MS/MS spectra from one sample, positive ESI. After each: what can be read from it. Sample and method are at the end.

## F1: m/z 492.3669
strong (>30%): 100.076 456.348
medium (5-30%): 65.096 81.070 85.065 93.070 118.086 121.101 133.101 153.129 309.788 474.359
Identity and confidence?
[M+H]+ of C29H49NO5; a weak lead is Val-DCA, CC(C)C(NC(=O)CCC(C)C1CCC2C3CCC4CC(O)CCC4(C)C3CC(O)C12C)C(=O)O or something close to it. Estimated probability 0.69. RT = 5.4 min.
Fragment ions: 474.359 C29H48NO4+ (H2O lost) | 456.348 C29H46NO3+ (2 H2O lost) | 133.101 C10H13+ | 121.101 C9H13+ | 118.086 C5H12NO2+ | 100.076 C5H10NO+ | 93.070 C7H9+ | 85.065 C5H9O+ | 81.070 C6H9+

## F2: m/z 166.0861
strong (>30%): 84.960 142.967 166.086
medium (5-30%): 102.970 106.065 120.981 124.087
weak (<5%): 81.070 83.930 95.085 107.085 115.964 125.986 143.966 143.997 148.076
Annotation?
Composition C9H12NO2+; not identified further. Some main peaks are unassigned, so the spectrum may be mixed. RT = 5.2 min

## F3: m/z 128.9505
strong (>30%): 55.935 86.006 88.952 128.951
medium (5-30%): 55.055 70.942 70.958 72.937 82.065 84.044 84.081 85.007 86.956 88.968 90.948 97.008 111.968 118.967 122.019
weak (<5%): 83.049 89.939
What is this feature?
Reads as inorganic or metal-containing ion. Estimated probability 0.80. RT = 5.5 min

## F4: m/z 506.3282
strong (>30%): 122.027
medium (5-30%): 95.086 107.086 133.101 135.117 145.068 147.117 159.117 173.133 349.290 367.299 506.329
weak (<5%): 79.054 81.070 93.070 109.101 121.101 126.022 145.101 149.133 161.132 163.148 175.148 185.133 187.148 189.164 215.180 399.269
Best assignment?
Best ion formula, uncertain: C29H48NO4S+. Estimated probability 0.53. RT = 5.2 min.
Fragment ions: 506.329 precursor | 367.299 C26H39O+ (C3H9NO3S lost) | 349.290 C26H37+ (C3H11NO4S lost) | 187.148 C14H19+ | 185.133 C14H17+ | 173.133 C13H17+ | 161.132 C12H17+ | 159.117 C12H15+ | 147.117 C11H15+ | 145.101 C11H13+ | 145.068 C7H13OS+ | 135.117 C10H15+ | 133.101 C10H13+ | 122.027 C3H8NO2S+ | 121.101 C9H13+ | 109.101 C8H13+ | 107.086 C8H11+ | 95.086 C7H11+ | 81.070 C6H9+

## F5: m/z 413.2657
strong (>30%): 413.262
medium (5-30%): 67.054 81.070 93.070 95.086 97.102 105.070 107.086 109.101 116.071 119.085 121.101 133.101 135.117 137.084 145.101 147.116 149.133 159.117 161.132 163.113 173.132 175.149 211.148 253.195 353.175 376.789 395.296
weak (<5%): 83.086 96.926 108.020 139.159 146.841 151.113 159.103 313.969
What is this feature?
Small ions: 173.132 C13H17+, 161.132 C12H17+, 159.117 C12H15+, 149.133 C11H17+, 147.116 C11H15+, 145.101 C11H13+, 135.117 C10H15+, 133.101 C10H13+, 121.101 C9H13+, 119.085 C9H11+, 116.071 C5H10NO2+, 109.101 C8H13+, 107.086 C8H11+, 105.070 C8H9+, 97.102 C7H13+, 95.086 C7H11+, 93.070 C7H9+, 83.086 C6H11+, 81.070 C6H9+, 67.054 C5H7+. RT = 5.2 min

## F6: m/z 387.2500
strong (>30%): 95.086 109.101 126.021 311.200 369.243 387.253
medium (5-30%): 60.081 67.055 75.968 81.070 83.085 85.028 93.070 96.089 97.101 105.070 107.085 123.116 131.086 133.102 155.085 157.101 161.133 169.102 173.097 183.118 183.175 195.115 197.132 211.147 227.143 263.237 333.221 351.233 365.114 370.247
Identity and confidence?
Small ions: 169.102 C13H13+, 161.133 C12H17+, 157.101 C12H13+, 155.085 C12H11+, 133.102 C10H13+, 123.116 C9H15+, 109.101 C8H13+, 107.085 C8H11+, 105.070 C8H9+, 97.101 C7H13+, 95.086 C7H11+, 93.070 C7H9+, 85.028 C4H5O2+, 83.085 C6H11+, 81.070 C6H9+, 67.055 C5H7+, 60.081 C3H10N+. RT = 5.1 min

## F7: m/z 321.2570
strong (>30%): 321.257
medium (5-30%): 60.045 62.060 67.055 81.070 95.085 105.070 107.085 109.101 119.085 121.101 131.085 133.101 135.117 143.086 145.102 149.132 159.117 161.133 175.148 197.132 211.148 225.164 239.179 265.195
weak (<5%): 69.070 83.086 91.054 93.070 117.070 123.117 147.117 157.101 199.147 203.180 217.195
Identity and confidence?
Best ion formula, uncertain: C24H33+. Estimated probability 0.52. RT = 5.7 min.
Fragment ions: 321.257 precursor | 265.195 C20H25+ (C4H8 lost) | 239.179 C18H23+ (C6H10 lost) | 225.164 C17H21+ (C7H12 lost) | 217.195 C16H25+ (C8H8 lost) | 211.148 C16H19+ (C8H14 lost) | 203.180 C15H23+ (C9H10 lost) | 199.147 C15H19+ (C9H14 lost) | 197.132 C15H17+ (C9H16 lost) | 175.148 C13H19+ (C11H14 lost) | 161.133 C12H17+ (C12H16 lost) | 159.117 C12H15+ (C12H18 lost) | 157.101 C12H13+ (C12H20 lost) | 149.132 C11H17+ (C13H16 lost) | 147.117 C11H15+ (C13H18 lost) | 145.102 C11H13+ (C13H20 lost) | 143.086 C11H11+ (C13H22 lost) | 135.117 C10H15+ (C14H18 lost) | 133.101 C10H13+ (C14H20 lost) | 131.085 C10H11+ (C14H22 lost) | 123.117 C9H15+ (C15H18 lost) | 121.101 C9H13+ | 119.085 C9H11+ | 117.070 C9H9+ | 109.101 C8H13+ | 107.085 C8H11+ | 105.070 C8H9+ | 95.085 C7H11+ | 93.070 C7H9+ | 91.054 C7H7+ | 83.086 C6H11+ | 81.070 C6H9+ | 69.070 C5H9+ | 67.055 C5H7+

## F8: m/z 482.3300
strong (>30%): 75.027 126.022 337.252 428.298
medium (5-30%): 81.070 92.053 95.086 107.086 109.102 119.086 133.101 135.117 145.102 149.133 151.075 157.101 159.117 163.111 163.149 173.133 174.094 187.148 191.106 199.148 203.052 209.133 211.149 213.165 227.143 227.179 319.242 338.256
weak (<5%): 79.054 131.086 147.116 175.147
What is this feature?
[M+H]+ of C27H47NO4S; a weak lead is CSCCNC(=O)CCC(C)C1CCC2C3C(O)CC4CC(O)CCC4(C)C3CC(O)C12C or something close to it. Class: Steroids and steroid derivatives. Estimated probability 0.52. RT = 5.1 min.
Fragment ions: 428.298 C27H42NOS+ (3 H2O lost) | 337.252 C24H33O+ (C3H15NO3S lost) | 319.242 C24H31+ (C3H17NO4S lost) | 227.179 C17H23+ | 227.143 C16H19O+ | 213.165 C16H21+ | 211.149 C16H19+ | 209.133 C16H17+ | 203.052 C12H11OS+ | 199.148 C15H19+ | 191.106 C12H15O2+ | 187.148 C14H19+ | 174.094 C8H16NOS+ | 173.133 C13H17+ | 163.149 C12H19+ | 163.111 C11H15O+ | 159.117 C12H15+ | 157.101 C12H13+ | 151.075 C9H11O2+ | 149.133 C11H17+ | 147.116 C11H15+ | 145.102 C11H13+ | 135.117 C10H15+ | 133.101 C10H13+ | 131.086 C10H11+ | 126.022 C2H8NO3S+ | 119.086 C9H11+ | 109.102 C8H13+ | 107.086 C8H11+ | 95.086 C7H11+ | 92.053 C3H10NS+ | 81.070 C6H9+ | 79.054 C6H7+ | 75.027 C3H7S+
Ranked candidates for C27H47NO4S [M+H]+: CSCCNC(=O)CCC(C)C1CCC2C3C(O)CC4CC(O)CCC4(C)C3CC(O)C12C 40% | CSCCNC(=O)CCC(C)C1CCC2C3C(O)C(O)C4CC(O)CCC4(C)C3CCC12C 13% | not listed 47%

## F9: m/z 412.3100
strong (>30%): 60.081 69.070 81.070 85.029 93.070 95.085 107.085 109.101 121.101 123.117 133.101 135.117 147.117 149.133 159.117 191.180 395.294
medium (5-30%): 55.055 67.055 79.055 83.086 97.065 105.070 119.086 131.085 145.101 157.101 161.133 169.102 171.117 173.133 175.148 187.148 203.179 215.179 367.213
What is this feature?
Small ions: 173.133 C13H17+, 171.117 C13H15+, 161.133 C12H17+, 159.117 C12H15+, 157.101 C12H13+, 149.133 C11H17+, 147.117 C11H15+, 145.101 C11H13+, 135.117 C10H15+, 133.101 C10H13+, 131.085 C10H11+, 123.117 C9H15+, 121.101 C9H13+, 119.086 C9H11+, 109.101 C8H13+, 107.085 C8H11+, 105.070 C8H9+, 97.065 C6H9O+, 95.085 C7H11+, 93.070 C7H9+, 85.029 C4H5O2+, 83.086 C6H11+, 81.070 C6H9+, 79.055 C6H7+, 69.070 C5H9+, 67.055 C5H7+, 60.081 C3H10N+, 55.055 C4H7+. Often a marker: 85.029 (the acylcarnitine marker); isomers are possible. RT = 5.6 min

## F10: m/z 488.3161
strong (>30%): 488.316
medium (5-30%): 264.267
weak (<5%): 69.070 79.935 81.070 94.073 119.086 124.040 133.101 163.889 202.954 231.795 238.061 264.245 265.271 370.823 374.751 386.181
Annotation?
[M+Na]+ of C27H47NO3S; a weak lead is CSCCNC(=O)CCC(C)C1CCC2C3CCC4CC(O)CCC4(C)C3CC(O)C12C or something close to it. Class: Steroids and steroid derivatives. This ion alone may not settle the call. Estimated probability 0.52. RT = 6.0 min.
Fragment ions: 488.316 precursor | 264.267 C18H34N+ | 133.101 C10H13+ | 124.040 C6H6NO2+ | 119.086 C9H11+ | 81.070 C6H9+ | 69.070 C5H9+

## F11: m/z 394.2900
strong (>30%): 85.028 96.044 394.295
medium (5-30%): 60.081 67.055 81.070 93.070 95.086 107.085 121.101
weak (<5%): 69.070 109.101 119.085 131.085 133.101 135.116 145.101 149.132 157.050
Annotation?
Small ions: 145.101 C11H13+, 121.101 C9H13+, 107.085 C8H11+, 96.044 C5H6NO+, 95.086 C7H11+, 93.070 C7H9+, 85.028 C4H5O2+, 81.070 C6H9+, 67.055 C5H7+, 60.081 C3H10N+. Often a marker: 85.028 (the acylcarnitine marker); isomers are possible. RT = 5.7 min

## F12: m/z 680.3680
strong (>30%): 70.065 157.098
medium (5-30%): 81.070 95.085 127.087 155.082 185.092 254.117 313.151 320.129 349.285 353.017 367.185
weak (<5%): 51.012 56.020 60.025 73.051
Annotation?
C33H54N5O8S+; most likely C33H53N5O8S as [M+H]+. No structure assigned. This ion alone may not settle the call. Estimated probability 0.70. RT = 5.9 min.
Fragment ions: 367.185 C18H27N2O6+ | 349.285 C21H37N2O2+ | 313.151 C13H21N4O5+ | 185.092 C8H13N2O3+ | 157.098 C7H13N2O2+ | 155.082 C7H11N2O2+ | 127.087 C6H11N2O+ | 95.085 C7H11+ | 81.070 C6H9+ | 70.065 C4H8N+

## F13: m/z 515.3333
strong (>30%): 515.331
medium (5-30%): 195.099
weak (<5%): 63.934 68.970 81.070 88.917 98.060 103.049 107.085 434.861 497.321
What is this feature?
Small ions: 107.085 C8H11+, 81.070 C6H9+. RT = 5.5 min

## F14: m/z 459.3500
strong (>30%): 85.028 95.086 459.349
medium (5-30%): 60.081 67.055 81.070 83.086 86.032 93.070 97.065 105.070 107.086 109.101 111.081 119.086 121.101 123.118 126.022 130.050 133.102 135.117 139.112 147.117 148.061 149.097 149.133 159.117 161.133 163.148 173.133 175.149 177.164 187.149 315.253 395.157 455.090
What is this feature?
Small ions: 173.133 C13H17+, 163.148 C12H19+, 161.133 C12H17+, 159.117 C12H15+, 149.133 C11H17+, 147.117 C11H15+, 139.112 C9H15O+, 135.117 C10H15+, 133.102 C10H13+, 130.050 C5H8NO3+, 121.101 C9H13+, 119.086 C9H11+, 111.081 C7H11O+, 109.101 C8H13+, 107.086 C8H11+, 105.070 C8H9+, 97.065 C6H9O+, 95.086 C7H11+, 93.070 C7H9+, 85.028 C4H5O2+, 83.086 C6H11+, 81.070 C6H9+, 67.055 C5H7+, 60.081 C3H10N+. Often a marker: 85.028 (the acylcarnitine marker); isomers are possible. RT = 5.5 min

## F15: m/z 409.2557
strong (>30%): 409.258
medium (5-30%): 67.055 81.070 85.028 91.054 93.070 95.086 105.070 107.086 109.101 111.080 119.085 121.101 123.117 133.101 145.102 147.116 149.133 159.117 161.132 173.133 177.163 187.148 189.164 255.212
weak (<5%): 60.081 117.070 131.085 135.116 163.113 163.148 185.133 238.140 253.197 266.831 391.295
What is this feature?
Best ion formula, uncertain: C21H38NaO6+. This scan alone may not settle the call. Estimated probability 0.87. RT = 5.2 min.
Fragment ions: 409.258 precursor | 255.212 C19H27+ (C2H11NaO6 lost) | 189.164 C14H21+ | 187.148 C14H19+ | 185.133 C14H17+ | 177.163 C13H21+ | 173.133 C13H17+ | 163.148 C12H19+ | 161.132 C12H17+ | 159.117 C12H15+ | 149.133 C11H17+ | 147.116 C11H15+ | 145.102 C11H13+ | 135.116 C10H15+ | 133.101 C10H13+ | 131.085 C10H11+ | 123.117 C9H15+ | 121.101 C9H13+ | 119.085 C9H11+ | 117.070 C9H9+ | 111.080 C7H11O+ | 109.101 C8H13+ | 107.086 C8H11+ | 105.070 C8H9+ | 95.086 C7H11+ | 93.070 C7H9+ | 91.054 C7H7+ | 85.028 C4H5O2+ | 81.070 C6H9+ | 67.055 C5H7+

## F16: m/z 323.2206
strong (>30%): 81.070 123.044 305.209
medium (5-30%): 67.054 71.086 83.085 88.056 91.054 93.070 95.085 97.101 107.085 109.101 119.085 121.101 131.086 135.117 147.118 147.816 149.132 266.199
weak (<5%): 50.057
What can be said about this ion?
C19H31O4+; most likely C19H30O4 as [M+H]+. No structure assigned. Estimated probability 0.73. RT = 5.7 min.
Fragment ions: 149.132 C11H17+ (C8H14O4 lost) | 147.118 C11H15+ (C8H16O4 lost) | 135.117 C10H15+ (C9H16O4 lost) | 131.086 C10H11+ (C9H20O4 lost) | 123.044 C7H7O2+ | 121.101 C9H13+ | 119.085 C9H11+ | 109.101 C8H13+ | 107.085 C8H11+ | 97.101 C7H13+ | 95.085 C7H11+ | 93.070 C7H9+ | 91.054 C7H7+ | 83.085 C6H11+ | 81.070 C6H9+ | 71.086 C5H11+ | 67.054 C5H7+

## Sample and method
Species: Mus musculus
MS platform: Q Exactive
Extract: methanol-water (1:1)
Material: stool
Strain: C57BL/6N
Time: pre sleep deprivation
Treatment: MV
Sleep: ad libitum
Latitude and longitude as deposited: 42.06 N, 87.67 W
Method: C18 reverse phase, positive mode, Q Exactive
Title: ONR Primary - Stool
